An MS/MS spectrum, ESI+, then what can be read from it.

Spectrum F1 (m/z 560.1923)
pk 294.112 7 [C18H16NO3+]
pk 307.119 8 [C19H17NO3+•]
pk 319.085 6 [C19H13NO4+•]
pk 320.091 11 [C19H14NO4+]
pk 321.097 5
pk 322.107 9 [C19H16NO4+]
pk 323.115 8 [C19H17NO4+•]
pk 334.107 11 [C20H16NO4+]
pk 336.121 10 [C17H20O7+•]
pk 470.124 5 [C27H20NO7+]
pk 472.139 8 [C27H22NO7+]
pk 486.155 6 [C28H24NO7+]
pk 502.149 5 [C28H24NO8+]
pk 516.166 13 [C29H26NO8+]
pk 528.165 8 [C30H26NO8+]
pk 530.144 18 [C29H24NO9+]
pk 544.160 25 [C30H26NO9+]
pk 560.192 100 [C31H30NO9+ (precursor)]
Interpretation: Ion formula probably C31H30NO9+. Class: Pyrroles. (p = 0.60). Energy setting: 27.5.
Chance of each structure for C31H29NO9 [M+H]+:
  COc1cc2c(cc1O)oc(=O)c1c2c(-c2ccc(OC)c(OC)c2)c2n1CCc1c-2cc(OC)c(OC)c1OC, p=0.20
  something else, p=0.80

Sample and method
Source given for the study: Coptis chinensis
Instrument: Q Exactive
Title: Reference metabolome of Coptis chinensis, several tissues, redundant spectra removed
